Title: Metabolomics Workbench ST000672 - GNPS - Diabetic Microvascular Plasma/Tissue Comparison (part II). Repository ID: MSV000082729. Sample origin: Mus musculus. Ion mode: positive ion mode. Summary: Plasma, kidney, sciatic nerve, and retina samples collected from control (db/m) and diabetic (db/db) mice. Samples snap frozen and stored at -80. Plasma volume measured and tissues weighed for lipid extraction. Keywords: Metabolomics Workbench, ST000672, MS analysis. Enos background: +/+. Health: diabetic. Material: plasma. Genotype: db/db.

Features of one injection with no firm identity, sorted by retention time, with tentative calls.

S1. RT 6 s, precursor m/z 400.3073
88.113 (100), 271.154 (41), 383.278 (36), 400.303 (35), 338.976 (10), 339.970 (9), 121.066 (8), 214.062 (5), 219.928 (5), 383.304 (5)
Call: Ion formula probably C22H42NO5+.

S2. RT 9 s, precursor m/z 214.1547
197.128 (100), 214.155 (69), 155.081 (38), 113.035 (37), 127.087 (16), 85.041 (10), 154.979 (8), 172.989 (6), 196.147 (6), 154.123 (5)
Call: Ion formula probably C10H20N3O2+. (p = 0.74).
Peak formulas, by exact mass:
m/z 214.155 precursor
m/z 197.128 C10H17N2O2+ loss of NH3
m/z 155.081 C7H11N2O2+ loss of C3H9N
m/z 154.123 C9H16NO+ loss of CH4N2O
m/z 127.087 C6H11N2O+ loss of C4H9NO
m/z 113.035 C4H5N2O2+ loss of C6H15N

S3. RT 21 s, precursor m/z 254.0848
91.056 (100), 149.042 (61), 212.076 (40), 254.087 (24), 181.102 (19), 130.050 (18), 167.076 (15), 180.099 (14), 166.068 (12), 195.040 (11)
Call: Ion formula probably C12H16NO3S+. This scan alone may not settle the call.

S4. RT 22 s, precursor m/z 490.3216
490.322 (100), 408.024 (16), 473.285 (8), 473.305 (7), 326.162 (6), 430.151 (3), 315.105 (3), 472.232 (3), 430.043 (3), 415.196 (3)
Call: Composition C21H48NO11+; not identified further. This scan alone may not settle the call.

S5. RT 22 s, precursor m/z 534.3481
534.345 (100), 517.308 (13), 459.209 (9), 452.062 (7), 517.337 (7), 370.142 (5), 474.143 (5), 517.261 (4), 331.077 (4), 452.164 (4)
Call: Composition C23H52NO12+; not identified further. This scan alone may not settle the call.

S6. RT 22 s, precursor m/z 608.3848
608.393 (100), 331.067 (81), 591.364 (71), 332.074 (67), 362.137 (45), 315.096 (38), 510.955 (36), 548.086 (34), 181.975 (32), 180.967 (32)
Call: Composition C26H58NO14+; not identified further. This scan alone may not settle the call.

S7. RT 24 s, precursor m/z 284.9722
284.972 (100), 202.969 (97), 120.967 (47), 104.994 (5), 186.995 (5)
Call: Reads as inorganic or metal-containing ion. (p = 0.80)

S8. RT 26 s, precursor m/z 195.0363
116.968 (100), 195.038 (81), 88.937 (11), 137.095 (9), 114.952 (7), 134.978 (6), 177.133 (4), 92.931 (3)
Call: Reads as inorganic or metal-containing ion. (p = 0.80)

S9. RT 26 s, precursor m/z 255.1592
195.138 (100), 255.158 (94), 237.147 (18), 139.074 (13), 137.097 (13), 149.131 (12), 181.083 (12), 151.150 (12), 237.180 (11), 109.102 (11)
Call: C14H23O4+; most likely C14H22O4 as [M+H]+. No structure assigned. This scan alone may not settle the call. (p = 0.85).
Peak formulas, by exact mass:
m/z 255.158 precursor
m/z 195.138 C12H19O2+ loss of C2H4O2
m/z 139.074 C8H11O2+ loss of C6H12O2
m/z 137.097 C9H13O+ loss of C5H10O3
m/z 109.102 C8H13+ loss of C6H10O4

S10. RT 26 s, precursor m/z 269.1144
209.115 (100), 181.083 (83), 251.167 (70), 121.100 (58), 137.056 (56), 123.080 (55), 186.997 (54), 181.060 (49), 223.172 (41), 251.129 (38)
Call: Unknown.

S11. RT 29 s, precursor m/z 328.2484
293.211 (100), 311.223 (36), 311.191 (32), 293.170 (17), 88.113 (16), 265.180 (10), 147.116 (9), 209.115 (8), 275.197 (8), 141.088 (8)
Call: Ion formula probably C18H34NO4+. (p = 0.85).
Peak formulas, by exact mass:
m/z 311.223 C18H31O4+ loss of NH3
m/z 293.211 C18H29O3+ loss of H2O + NH3
m/z 265.180 C16H25O3+ loss of C2H9NO
Ranked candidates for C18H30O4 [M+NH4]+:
Plymuthipyranone B, CCCCCCCCCC1CC(=O)C(=C(O)CCC)C(=O)O1, p=0.08
6-pentyl-5,15-dioxabicyclo[10.2.1]pentadecane-4,14-dione, CCCCCC1CCCCCC2CC(=O)C(CCC(=O)O1)O2, p=0.05
5-hydroxy-2-(1-hydroxydodecylidene)cyclohexane-1,3-dione, CCCCCCCCCCCC(O)=C1C(=O)CC(O)CC1=O, p=0.03
none of these, p=0.84

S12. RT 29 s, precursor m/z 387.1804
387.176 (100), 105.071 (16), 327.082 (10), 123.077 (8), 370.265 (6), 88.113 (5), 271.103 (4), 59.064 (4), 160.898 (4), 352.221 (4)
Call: Fragments with one fitting formula: 105.071 C8H9+, 88.113 C5H14N+.

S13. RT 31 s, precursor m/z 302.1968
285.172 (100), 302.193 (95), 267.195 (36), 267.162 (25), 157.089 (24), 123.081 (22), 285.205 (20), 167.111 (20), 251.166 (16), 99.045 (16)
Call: Mass differences fit NH3 to 285.172. Fragments with one fitting formula: 123.081 C8H11O+.

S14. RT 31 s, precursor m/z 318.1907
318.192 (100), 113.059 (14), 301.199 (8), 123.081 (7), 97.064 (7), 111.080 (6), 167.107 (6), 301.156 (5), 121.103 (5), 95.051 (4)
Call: Ion formula probably C15H28NO6+. The call may need more than this one scan.

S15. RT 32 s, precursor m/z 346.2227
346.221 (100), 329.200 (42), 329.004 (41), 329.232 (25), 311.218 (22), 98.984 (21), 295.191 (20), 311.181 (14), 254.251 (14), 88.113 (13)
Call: Ion formula probably C17H32NO6+. The call may need more than this one scan.
